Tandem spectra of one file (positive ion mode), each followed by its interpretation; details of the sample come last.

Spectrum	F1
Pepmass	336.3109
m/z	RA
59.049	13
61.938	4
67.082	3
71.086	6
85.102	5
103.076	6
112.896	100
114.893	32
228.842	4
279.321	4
Best ion formula, uncertain: C18H42NO4+. Much of the strong signal is not assigned to this ion. The spectrum may be mixed. Retention time: 1377 s. CE 35.

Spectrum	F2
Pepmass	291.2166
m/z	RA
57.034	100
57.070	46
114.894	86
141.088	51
Best ion formula, uncertain: C15H31O5+. Estimated probability 0.64. Retention time: 1377 s. CE 35.
Annotated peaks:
  m/z 57.070 C4H9+
  m/z 57.034 C3H5O+

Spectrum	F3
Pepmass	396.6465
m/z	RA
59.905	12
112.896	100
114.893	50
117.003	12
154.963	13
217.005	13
Likely inorganic or metal-containing ion. This scan alone may not settle the call. Estimated probability 0.78. Retention time: 1377 s. CE 35.

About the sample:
Organism or sample type: Vibrio cholerae
Mass spectrometer: Thermo Fusion Orbitrap
Sample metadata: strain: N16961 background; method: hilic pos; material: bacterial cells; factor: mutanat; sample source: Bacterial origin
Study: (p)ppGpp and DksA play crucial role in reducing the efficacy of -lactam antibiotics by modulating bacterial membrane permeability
